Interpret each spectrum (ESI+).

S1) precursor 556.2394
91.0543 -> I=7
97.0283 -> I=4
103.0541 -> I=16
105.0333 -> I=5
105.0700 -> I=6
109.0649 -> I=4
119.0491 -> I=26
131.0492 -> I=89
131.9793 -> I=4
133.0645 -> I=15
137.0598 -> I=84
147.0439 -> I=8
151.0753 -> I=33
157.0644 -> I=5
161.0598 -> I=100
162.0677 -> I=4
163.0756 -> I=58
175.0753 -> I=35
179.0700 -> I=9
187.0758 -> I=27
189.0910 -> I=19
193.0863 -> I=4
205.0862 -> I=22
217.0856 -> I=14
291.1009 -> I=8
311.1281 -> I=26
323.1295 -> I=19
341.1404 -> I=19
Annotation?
Fragments: 161.0598 C10H9O2+, 131.0492 C9H7O+. [M+NH4]+ of C26H34O12; a weak lead is COc1cc(C(OC2OC(CO)C(O)C(O)C2O)C(CO)Oc2ccc(C=CCO)cc2OC)ccc1O or something close to it. Retention time: 121 s.
Structure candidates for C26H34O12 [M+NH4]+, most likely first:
0.30 Citrusin A, COc1cc(C=CCO)ccc1OC(CO)C(O)c1ccc(OC2OC(CO)C(O)C(O)C2O)c(OC)c1
0.13 COc1ccc(C(OC2OC(CO)C(O)C(O)C2O)C(CO)Oc2ccc(C=CCO)cc2OC)cc1O
0.11 COc1cc(C(OC2OC(CO)C(O)C(O)C2O)C(CO)Oc2ccc(C=CCO)cc2OC)ccc1O
0.07 COc1cc(C(O)C(CO)Oc2ccc(C=CCOC3OC(CO)C(O)C(O)C3O)cc2OC)ccc1O
0.07 COc1cc(C(O)C(COC2OC(CO)C(O)C(O)C2O)Oc2ccc(C=CCO)cc2OC)ccc1O
0.32 not listed

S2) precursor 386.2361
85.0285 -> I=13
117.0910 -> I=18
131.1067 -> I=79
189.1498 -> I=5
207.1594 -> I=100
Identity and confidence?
Formula candidates: C20H36NO4S+ (score 0.73, explains 79%). Top candidate: [M+H]+ of C20H35NO4S. Assuming C20H36NO4S+: fragments: 207.1594 C10H23O4+, 131.1067 C7H15O2+, 117.0910 C6H13O2+, 85.0285 C4H5O2+. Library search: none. Retention time: 125 s.

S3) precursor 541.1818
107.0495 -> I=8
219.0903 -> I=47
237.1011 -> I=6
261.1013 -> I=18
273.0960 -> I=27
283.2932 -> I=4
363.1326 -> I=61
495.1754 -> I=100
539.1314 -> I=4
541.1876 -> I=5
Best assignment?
Mass differences fit CH2O2 to 495.1754. Fragments with one fitting formula: 107.0495 C7H7O+. Formula candidates: C23H35NaO11P+ (score 0.32, explains 91%). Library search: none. Retention time: 130 s.

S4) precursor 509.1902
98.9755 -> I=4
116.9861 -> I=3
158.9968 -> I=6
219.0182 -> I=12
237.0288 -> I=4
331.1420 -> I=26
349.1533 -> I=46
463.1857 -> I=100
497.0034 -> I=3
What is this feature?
Mass differences fit CH2O2 to 463.1857. Formula candidates: C23H33N4O5S2+ (score 0.15, explains 87%). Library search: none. Retention time: 185 s.

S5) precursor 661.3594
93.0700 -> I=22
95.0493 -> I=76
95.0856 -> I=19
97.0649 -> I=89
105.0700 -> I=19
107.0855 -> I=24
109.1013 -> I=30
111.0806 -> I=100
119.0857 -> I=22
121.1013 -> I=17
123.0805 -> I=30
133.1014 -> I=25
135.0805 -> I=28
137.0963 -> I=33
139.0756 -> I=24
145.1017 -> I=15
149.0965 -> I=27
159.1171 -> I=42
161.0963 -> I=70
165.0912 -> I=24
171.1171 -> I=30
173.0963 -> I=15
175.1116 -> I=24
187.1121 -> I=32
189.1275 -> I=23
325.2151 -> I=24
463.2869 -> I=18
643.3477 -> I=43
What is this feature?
Mass differences fit H2O to 643.3477. Main product ions: 161.0963 C11H13O+, 111.0806 C7H11O+, 97.0649 C6H9O+, 95.0493 C6H7O+. Ion C36H53O11+, likely [M+H]+ of C36H52O11; structure open. Class: Steroids and steroid derivatives. Retention time: 207 s.

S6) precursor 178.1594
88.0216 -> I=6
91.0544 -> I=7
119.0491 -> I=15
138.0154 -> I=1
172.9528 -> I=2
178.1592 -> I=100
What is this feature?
Best ion formula, uncertain: C12H20N+. Retention time: 212 s.

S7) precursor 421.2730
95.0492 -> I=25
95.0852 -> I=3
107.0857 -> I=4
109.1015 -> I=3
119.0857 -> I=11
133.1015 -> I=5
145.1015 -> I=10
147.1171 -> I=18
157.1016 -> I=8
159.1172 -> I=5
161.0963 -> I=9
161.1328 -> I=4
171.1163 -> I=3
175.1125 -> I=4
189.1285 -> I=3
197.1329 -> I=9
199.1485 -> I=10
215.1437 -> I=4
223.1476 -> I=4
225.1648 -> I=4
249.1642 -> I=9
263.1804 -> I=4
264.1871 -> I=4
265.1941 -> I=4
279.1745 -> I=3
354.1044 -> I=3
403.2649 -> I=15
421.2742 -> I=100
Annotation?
Best ion formula, uncertain: C28H37O3+. This scan alone may not settle the call. Retention time: 223 s.

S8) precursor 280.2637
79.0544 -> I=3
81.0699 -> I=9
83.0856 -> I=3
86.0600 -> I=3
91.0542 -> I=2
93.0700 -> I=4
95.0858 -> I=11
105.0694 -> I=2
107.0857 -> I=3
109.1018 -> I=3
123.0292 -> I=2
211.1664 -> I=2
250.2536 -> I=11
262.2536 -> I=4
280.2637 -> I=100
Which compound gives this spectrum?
Mass differences fit H2O to 262.2536, CH2O to 250.2536. Fragment formulas: 250.2536 C17H32N+, 95.0858 C7H11+. Tentatively the lipid SPB 18:2;O2 (C18H35NO2, [M+H-H2O]+). Retention time: 296 s.

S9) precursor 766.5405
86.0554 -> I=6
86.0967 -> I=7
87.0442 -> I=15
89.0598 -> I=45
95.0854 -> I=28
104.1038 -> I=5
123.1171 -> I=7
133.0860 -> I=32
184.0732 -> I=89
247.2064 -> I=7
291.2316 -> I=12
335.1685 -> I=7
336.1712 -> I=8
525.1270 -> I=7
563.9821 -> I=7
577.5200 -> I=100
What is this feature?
Peaks explained: 577.5200 C37H69O4+, 336.1712 C18H27NO3P+, 291.2316 C19H31O2+, 184.0732 C5H15NO4P+, 95.0854 C7H11+, 87.0442 C4H7O2+. Best ion formula, uncertain: C43H77NO8P+. Retention time: 320 s.

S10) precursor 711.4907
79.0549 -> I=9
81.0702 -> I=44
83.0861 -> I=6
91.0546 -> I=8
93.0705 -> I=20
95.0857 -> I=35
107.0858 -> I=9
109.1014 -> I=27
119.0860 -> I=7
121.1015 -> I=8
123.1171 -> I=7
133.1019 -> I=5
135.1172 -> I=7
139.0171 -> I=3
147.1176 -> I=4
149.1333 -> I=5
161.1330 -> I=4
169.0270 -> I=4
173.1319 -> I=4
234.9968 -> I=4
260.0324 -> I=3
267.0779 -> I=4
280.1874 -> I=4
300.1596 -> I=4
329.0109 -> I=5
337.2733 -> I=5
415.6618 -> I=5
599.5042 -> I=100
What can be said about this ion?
Fragments with one fitting formula: 121.1015 C9H13+, 109.1014 C8H13+, 107.0858 C8H11+, 95.0857 C7H11+, 93.0705 C7H9+, 91.0546 C7H7+, 81.0702 C6H9+, 79.0549 C6H7+. Formula: undetermined. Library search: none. Retention time: 337 s.

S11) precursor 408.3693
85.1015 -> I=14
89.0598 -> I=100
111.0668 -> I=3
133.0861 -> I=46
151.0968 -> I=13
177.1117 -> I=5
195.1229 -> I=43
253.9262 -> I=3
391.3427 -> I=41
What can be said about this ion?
Mass differences fit NH3 to 391.3427. Peaks explained: 391.3427 C22H47O5+, 195.1229 C8H19O5+, 151.0968 C6H15O4+, 85.1015 C6H13+. [M+NH4]+ of C22H46O5; a weak lead is 2-[2-[2-(2-tetradecoxyethoxy)ethoxy]ethoxy]ethanol, CCCCCCCCCCCCCCOCCOCCOCCOCCO or something close to it. Class: Organooxygen compounds. Retention time: 343 s.
Structure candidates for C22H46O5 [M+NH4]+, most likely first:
0.68 2-[2-[2-(2-tetradecoxyethoxy)ethoxy]ethoxy]ethanol, CCCCCCCCCCCCCCOCCOCCOCCOCCO
0.32 not listed

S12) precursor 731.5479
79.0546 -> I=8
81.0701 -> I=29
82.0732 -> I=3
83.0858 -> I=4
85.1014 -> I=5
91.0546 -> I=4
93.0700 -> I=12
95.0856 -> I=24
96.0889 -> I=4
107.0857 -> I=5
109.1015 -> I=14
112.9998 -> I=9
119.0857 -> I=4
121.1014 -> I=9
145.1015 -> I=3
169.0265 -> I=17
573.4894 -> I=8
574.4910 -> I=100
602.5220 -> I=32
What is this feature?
Fragments with one fitting formula: 121.1014 C9H13+, 109.1015 C8H13+, 107.0857 C8H11+, 95.0856 C7H11+, 93.0700 C7H9+, 81.0701 C6H9+, 79.0546 C6H7+. Formula: undetermined. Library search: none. Retention time: 354 s.

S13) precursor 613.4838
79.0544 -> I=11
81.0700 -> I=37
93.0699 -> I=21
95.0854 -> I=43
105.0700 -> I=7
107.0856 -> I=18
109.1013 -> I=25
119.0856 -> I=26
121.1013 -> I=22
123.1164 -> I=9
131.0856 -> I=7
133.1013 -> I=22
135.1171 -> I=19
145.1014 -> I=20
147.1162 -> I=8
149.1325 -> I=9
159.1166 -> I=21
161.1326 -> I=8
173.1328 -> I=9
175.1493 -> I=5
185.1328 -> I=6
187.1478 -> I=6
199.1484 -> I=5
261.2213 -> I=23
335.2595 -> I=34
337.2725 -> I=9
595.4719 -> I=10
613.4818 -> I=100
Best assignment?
Mass differences fit H2O to 595.4719. Fragment formulas: 335.2595 C21H35O3+, 95.0854 C7H11+, 81.0700 C6H9+. Best ion formula, uncertain: C39H65O5+. Retention time: 368 s.

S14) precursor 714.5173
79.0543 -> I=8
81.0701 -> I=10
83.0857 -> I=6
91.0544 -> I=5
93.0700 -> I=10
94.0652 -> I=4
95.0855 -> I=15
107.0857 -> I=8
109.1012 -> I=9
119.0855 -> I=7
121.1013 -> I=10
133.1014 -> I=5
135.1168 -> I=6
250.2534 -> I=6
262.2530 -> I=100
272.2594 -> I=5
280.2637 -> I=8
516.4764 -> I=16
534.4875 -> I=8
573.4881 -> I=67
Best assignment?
Formula candidates: C39H72NO10+ (score 0.71, explains 100%). Assuming C39H72NO10+: assigned ions: 573.4881 C37H65O4+, 262.2530 C18H32N+. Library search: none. Retention time: 374 s.

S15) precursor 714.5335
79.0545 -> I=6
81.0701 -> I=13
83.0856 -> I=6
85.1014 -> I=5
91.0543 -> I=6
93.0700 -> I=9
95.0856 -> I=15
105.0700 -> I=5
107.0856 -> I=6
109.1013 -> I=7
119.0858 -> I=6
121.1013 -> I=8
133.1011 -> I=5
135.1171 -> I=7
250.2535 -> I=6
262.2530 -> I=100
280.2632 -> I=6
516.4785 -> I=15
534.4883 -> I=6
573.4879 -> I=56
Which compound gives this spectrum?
Fragments with one fitting formula: 135.1171 C10H15+, 121.1013 C9H13+, 109.1013 C8H13+, 107.0856 C8H11+, 95.0856 C7H11+, 93.0700 C7H9+, 81.0701 C6H9+, 79.0545 C6H7+. Formula candidates: C43H72NO7+ (score 0.20, explains 100%). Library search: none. Retention time: 381 s.

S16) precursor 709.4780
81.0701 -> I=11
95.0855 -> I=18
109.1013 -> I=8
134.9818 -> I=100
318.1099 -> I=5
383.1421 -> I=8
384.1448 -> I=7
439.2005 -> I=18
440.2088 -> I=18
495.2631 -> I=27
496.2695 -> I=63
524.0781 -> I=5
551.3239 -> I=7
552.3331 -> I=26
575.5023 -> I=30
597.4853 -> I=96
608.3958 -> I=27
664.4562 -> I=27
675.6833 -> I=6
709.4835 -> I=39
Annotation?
Peaks explained: 134.9818 CH5NaO4P+, 109.1013 C8H13+, 95.0855 C7H11+, 81.0701 C6H9+. Ion C38H71NaO8P+, likely [M+Na]+ of C38H71O8P; structure open. Class: Glycerophospholipids. Retention time: 452 s.
Structure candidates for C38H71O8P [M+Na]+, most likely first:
0.30 CCCCCC=CCC=CCCCCCCCC(=O)OC(COC(=O)CCCCCCCCCCCCCCC)COP(=O)(O)OC
0.05 CCCC=CCC=CCCCCCCCC(=O)OC(COC(=O)CCCCCCCCCCCCCCCCC)COP(=O)(O)OC
0.05 CCCCCCC=CCC=CCCCCCCCC(=O)OC(COC(=O)CCCCCCCCCCCCCC)COP(=O)(O)OC
0.04 CCCCC=CCCCCCCCC(=O)OCC(COP(=O)(O)OC)OC(=O)CCCCCCCCCC=CCCCCCCCC
0.03 CCCCC=CCC=CCCCCCCCC(=O)OC(COC(=O)CCCCCCCCCCCCCCCC)COP(=O)(O)OC
0.53 not listed

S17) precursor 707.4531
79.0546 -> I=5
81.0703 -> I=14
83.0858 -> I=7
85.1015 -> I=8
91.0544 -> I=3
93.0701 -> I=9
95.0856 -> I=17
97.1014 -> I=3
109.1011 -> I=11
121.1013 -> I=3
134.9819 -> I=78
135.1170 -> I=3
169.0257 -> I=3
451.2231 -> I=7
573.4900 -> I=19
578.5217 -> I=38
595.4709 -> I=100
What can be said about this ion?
Fragments with one fitting formula: 109.1011 C8H13+, 95.0856 C7H11+, 93.0701 C7H9+, 85.1015 C6H13+, 83.0858 C6H11+, 81.0703 C6H9+, 79.0546 C6H7+. Formula: undetermined. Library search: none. Retention time: 462 s.

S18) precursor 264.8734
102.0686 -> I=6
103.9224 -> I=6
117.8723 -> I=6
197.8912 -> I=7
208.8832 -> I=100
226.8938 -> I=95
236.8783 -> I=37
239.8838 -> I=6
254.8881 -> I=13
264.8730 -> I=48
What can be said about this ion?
Likely inorganic or metal-containing ion. Retention time: 468 s.

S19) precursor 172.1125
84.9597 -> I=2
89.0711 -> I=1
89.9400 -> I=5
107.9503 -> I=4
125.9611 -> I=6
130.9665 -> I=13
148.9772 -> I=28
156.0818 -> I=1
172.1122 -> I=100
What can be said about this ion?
Likely inorganic or metal-containing ion. Retention time: 515 s.

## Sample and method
Organism or sample type: Cucumis melo
Acquired on: Q Exactive
Preparation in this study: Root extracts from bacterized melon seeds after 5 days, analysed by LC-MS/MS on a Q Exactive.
Run details: time: 5 days; material: seed root; setting: root position: mitad; treatment: uninoculated control
Study: Bacterized roots 3
